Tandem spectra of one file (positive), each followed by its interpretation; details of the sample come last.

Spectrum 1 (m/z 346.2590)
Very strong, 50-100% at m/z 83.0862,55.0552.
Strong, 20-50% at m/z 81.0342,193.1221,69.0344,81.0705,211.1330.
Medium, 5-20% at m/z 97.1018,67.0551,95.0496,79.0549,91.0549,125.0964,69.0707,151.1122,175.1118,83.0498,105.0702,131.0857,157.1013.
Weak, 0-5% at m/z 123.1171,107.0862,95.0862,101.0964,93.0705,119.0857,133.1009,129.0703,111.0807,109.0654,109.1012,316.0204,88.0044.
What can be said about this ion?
C18H36NO5+; most likely C18H32O5 as [M+NH4]+. No structure assigned. Eluted at 252 s.

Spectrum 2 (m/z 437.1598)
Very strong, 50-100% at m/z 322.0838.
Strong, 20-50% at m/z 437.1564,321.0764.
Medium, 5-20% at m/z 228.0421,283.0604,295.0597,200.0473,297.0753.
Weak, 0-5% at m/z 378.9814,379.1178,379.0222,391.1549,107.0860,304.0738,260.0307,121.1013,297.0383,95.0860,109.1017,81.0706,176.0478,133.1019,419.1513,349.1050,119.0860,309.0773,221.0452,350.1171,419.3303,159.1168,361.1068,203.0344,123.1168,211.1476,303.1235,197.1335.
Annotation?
Peaks explained: 321.0764 C19H13O5+, 283.0604 C16H11O5+. Tentative composition C25H25O7+. Eluted at 253 s.

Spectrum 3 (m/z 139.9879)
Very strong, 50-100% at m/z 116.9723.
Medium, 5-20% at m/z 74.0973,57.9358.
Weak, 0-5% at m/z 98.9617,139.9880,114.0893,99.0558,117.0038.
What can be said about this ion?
Likely inorganic or metal-containing ion. A better scan would help confirm this. Eluted at 253 s.

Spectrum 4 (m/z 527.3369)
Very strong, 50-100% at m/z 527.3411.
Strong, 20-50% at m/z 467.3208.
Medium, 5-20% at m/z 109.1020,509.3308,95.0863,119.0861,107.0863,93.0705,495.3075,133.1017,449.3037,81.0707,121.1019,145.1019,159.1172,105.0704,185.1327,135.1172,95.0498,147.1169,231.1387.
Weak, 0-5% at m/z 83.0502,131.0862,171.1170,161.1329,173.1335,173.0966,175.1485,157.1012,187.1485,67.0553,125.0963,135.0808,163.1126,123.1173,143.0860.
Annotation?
Tentative composition C32H47O6+. A better scan would help confirm this. Eluted at 253 s.

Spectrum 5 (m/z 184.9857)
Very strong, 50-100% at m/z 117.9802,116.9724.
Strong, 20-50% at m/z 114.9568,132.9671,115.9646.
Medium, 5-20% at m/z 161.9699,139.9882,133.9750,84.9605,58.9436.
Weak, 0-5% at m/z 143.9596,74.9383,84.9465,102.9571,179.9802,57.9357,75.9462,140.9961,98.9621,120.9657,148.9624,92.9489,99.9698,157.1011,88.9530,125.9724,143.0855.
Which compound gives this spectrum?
Likely inorganic or metal-containing ion. Eluted at 254 s.

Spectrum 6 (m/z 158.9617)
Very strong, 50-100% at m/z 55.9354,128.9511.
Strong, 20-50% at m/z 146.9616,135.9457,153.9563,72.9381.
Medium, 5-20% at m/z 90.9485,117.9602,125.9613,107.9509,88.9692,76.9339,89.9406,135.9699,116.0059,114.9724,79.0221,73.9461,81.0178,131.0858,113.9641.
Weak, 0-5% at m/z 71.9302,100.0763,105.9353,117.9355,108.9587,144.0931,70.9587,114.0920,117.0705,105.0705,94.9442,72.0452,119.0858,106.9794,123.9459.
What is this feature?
Likely inorganic or metal-containing ion. Eluted at 254 s.

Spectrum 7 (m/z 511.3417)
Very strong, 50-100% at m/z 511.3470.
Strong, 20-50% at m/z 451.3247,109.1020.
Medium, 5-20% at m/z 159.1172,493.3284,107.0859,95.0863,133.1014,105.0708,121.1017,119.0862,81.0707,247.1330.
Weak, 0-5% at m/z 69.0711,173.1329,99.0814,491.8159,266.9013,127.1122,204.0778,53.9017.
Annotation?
Ion formula C32H47O5+; adduct and structure open. Eluted at 254 s.

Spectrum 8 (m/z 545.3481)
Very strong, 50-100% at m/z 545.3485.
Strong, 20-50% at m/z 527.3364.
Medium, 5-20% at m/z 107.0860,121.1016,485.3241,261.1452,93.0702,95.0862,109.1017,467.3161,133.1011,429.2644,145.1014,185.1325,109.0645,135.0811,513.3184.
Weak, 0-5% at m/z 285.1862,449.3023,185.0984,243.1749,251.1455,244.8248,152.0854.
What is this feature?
Ion formula C32H49O7+; adduct and structure open. Eluted at 254 s.

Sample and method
Sample origin: Ficus racemosa
Mass spectrometer: Q Exactive
Study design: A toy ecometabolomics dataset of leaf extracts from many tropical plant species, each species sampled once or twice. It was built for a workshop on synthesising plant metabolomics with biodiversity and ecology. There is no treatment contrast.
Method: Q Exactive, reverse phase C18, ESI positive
Extract: ethyl acetate (100%)
Material: leaves
Project: sdiv ecometabolomics toydataset
MassIVE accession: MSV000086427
